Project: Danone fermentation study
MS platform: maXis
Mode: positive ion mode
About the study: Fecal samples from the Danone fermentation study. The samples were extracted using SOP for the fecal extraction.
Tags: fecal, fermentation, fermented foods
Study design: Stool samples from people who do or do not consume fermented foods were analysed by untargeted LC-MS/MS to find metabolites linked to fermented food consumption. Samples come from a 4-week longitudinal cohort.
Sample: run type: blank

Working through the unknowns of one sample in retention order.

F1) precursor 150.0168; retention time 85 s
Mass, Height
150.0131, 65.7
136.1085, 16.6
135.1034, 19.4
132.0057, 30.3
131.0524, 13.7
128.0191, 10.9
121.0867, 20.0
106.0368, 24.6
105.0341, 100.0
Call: Neutral losses: H2O to 132.0057. No formula scored well. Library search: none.

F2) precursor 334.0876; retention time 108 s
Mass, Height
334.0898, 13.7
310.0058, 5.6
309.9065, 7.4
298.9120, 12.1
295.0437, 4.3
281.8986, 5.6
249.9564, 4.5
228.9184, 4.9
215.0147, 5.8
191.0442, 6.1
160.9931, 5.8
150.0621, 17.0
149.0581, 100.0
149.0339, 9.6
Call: Ranked ion formulas (unconfirmed): C11H16N3O9+ (score 0.08, explains 49%). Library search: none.

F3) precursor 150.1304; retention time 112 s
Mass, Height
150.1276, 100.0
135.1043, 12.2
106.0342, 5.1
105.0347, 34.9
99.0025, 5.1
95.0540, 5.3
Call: Best ion formula, uncertain: C10H16N+.

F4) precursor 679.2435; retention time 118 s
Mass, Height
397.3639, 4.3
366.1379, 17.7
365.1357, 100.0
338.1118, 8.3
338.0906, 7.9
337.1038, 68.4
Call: Best ion formula, uncertain: C35H35N8O5S+. This scan alone may not settle the call.
Candidates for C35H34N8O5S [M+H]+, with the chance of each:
[C-]#[N+]C(=Cc1cc2c(s1)-c1ccc(N(C)CCOC(=O)NCc3ccc(COc4nc(N)nc5nc[nH]c45)cc3)cc1C2(C)C)C(=O)OC (19%)
COC(=O)C(C#N)=Cc1cc2c(s1)-c1ccc(N(C)CCOC(=O)NCc3ccc(COc4nc(N)nc5nc[nH]c45)cc3)cc1C2(C)C (10%)
other (71%)

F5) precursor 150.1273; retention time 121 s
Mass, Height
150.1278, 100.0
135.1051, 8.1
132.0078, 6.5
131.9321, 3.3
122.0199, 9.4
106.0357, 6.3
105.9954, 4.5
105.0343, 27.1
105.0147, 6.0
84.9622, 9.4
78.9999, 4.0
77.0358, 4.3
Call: Best ion formula, uncertain: C10H16N+.

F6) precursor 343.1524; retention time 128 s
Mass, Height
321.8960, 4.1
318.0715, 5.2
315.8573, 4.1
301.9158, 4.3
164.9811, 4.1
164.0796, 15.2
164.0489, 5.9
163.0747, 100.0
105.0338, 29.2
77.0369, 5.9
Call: Tentatively Di(propylene glycol) dibenzoate, CC(COCC(C)OC(=O)c1ccccc1)OC(=O)c1ccccc1 or a related isomer (C20H22O5, [M+H]+). This scan alone may not settle the call.
Candidates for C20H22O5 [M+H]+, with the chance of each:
Di(propylene glycol) dibenzoate, CC(COCC(C)OC(=O)c1ccccc1)OC(=O)c1ccccc1 (40%)
2-(2-benzoyloxypropoxy)propyl benzoate, CC(COC(=O)c1ccccc1)OCC(C)OC(=O)c1ccccc1 (6%)
3-(3-benzoyloxypropoxy)propyl benzoate, O=C(OCCCOCCCOC(=O)c1ccccc1)c1ccccc1 (4%)
other (50%)

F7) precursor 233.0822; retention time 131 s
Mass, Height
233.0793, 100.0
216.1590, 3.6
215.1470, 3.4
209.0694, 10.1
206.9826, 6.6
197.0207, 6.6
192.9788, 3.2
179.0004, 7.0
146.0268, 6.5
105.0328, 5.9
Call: Best ion formula, uncertain: C13H13O4+. This scan alone may not settle the call.

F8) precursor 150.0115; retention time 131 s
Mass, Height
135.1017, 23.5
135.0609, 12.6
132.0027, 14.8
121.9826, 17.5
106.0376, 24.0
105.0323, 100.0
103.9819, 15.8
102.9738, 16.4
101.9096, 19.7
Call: Ranked ion formulas (unconfirmed): C6H4N3S+ (score 0.13, explains 23%). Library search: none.

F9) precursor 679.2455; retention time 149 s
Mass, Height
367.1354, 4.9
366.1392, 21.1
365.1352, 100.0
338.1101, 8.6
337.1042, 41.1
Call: No formula scored well. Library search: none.

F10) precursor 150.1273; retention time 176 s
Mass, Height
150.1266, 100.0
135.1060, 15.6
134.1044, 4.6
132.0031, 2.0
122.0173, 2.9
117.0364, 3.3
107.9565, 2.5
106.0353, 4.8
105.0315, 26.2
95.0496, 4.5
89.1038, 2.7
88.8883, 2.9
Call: Best ion formula, uncertain: C10H16N+. This scan alone may not settle the call.

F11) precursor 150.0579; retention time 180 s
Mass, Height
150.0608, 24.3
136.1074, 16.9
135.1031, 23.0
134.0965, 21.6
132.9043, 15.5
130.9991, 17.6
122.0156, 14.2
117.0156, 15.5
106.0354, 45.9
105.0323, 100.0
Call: Best ion formula, uncertain: C5H12NO2S+.

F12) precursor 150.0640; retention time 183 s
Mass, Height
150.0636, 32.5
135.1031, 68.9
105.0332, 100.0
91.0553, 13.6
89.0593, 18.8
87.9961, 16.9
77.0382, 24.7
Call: By mass alone: 89.0593 C4H9O2+, 77.0382 C6H5+. No formula scored well. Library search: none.

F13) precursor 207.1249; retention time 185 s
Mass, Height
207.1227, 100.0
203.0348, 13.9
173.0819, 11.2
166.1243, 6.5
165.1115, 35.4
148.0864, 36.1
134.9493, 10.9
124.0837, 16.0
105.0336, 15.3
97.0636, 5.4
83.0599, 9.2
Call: Best ion formula, uncertain: C10H15N4O+. This scan alone may not settle the call.

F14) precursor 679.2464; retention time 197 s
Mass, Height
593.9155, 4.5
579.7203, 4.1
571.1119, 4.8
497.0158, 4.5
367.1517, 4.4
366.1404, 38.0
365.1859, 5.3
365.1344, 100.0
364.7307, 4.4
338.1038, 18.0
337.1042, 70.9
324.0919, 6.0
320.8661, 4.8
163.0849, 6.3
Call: Best ion formula, uncertain: C35H35N8O5S+. This scan alone may not settle the call.
Candidates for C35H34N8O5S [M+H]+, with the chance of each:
[C-]#[N+]C(=Cc1cc2c(s1)-c1ccc(N(C)CCOC(=O)NCc3ccc(COc4nc(N)nc5nc[nH]c45)cc3)cc1C2(C)C)C(=O)OC (19%)
COC(=O)C(C#N)=Cc1cc2c(s1)-c1ccc(N(C)CCOC(=O)NCc3ccc(COc4nc(N)nc5nc[nH]c45)cc3)cc1C2(C)C (8%)
other (73%)

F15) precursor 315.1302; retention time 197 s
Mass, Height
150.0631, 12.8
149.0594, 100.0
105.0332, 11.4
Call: Ranked ion formulas (unconfirmed): C12H19N4O6+ (score 0.24, explains 71%). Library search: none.

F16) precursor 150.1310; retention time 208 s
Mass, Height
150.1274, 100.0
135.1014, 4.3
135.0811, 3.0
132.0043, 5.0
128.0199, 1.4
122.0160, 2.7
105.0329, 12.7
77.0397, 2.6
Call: No formula scored well. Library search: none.

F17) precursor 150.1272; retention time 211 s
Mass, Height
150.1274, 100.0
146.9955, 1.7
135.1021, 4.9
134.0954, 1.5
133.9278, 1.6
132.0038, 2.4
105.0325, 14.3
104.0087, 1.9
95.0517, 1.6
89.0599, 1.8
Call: Best ion formula, uncertain: C10H16N+.

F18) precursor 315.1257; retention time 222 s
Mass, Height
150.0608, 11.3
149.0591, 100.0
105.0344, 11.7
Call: Best ion formula, uncertain: C19H20KN2+. This ion alone may not settle the call.

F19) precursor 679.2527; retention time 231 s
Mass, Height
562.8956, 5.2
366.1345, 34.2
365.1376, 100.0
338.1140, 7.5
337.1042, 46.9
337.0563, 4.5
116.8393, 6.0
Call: Ranked ion formulas (unconfirmed): C26H44N2NaO17+ (score 0.10, explains 68%). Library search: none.

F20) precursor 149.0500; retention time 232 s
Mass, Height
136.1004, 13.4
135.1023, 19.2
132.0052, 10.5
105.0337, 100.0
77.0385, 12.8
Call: No formula scored well. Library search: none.

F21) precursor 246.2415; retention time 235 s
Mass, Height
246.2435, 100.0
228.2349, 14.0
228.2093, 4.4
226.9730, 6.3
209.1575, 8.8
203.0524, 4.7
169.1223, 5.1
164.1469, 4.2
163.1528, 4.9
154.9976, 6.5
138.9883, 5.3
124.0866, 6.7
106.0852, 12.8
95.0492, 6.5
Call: Ion formula C14H32NO2+; adduct and structure open. This scan alone may not settle the call.

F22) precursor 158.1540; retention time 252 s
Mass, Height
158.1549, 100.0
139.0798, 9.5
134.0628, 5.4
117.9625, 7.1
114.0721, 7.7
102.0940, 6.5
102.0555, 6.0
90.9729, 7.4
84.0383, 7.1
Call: Best ion formula, uncertain: C9H20NO+.

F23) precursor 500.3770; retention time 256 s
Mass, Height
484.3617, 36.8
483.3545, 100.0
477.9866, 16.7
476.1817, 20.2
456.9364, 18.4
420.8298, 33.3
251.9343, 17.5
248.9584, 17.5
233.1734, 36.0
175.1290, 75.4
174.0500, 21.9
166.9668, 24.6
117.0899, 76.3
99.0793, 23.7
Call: Ion formula C24H54NO9+; adduct and structure open. This scan alone may not settle the call.

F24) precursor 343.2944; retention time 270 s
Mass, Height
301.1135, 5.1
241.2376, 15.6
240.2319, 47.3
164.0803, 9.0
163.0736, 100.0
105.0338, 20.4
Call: Best ion formula, uncertain: C19H39N2O3+. This scan alone may not settle the call. Much of the strong signal is not assigned to this ion.

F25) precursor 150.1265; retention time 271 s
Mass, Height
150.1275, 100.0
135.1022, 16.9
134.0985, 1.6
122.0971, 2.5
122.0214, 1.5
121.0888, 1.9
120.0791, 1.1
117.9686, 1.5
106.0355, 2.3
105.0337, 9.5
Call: By mass alone: 135.1022 C6H15O3+, 122.0971 C8H12N+. No formula scored well. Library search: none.

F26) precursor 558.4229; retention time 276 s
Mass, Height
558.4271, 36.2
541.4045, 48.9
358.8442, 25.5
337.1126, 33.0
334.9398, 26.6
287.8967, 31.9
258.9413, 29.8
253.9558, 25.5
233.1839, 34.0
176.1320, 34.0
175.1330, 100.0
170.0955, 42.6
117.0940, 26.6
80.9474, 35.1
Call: Best ion formula, uncertain: C27H60NO10+. This scan alone may not settle the call. Much of the strong signal is not assigned to this ion.

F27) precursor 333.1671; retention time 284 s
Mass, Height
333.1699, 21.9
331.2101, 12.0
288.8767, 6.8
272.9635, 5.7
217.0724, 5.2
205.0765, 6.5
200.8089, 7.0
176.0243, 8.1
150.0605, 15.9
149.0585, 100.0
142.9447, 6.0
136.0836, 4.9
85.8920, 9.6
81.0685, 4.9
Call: Best ion formula, uncertain: C17H26NaO5+. This ion alone may not settle the call.

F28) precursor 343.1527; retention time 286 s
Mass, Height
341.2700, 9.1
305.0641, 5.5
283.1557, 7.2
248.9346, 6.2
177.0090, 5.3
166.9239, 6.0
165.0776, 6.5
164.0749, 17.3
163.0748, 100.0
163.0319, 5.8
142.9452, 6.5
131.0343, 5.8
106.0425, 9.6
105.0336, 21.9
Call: Tentatively Di(propylene glycol) dibenzoate, CC(COCC(C)OC(=O)c1ccccc1)OC(=O)c1ccccc1 (C20H22O5, [M+H]+). This scan alone may not settle the call.
Candidates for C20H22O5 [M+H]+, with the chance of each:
Di(propylene glycol) dibenzoate, CC(COCC(C)OC(=O)c1ccccc1)OC(=O)c1ccccc1 (55%)
2-(2-benzoyloxypropoxy)propyl benzoate, CC(COC(=O)c1ccccc1)OCC(C)OC(=O)c1ccccc1 (7%)
3-(3-benzoyloxypropoxy)propyl benzoate, O=C(OCCCOCCCOC(=O)c1ccccc1)c1ccccc1 (5%)
other (33%)

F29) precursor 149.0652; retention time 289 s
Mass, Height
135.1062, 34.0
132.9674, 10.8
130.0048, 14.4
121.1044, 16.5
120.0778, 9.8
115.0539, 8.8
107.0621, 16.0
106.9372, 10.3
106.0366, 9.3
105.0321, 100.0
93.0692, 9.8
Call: No formula scored well. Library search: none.
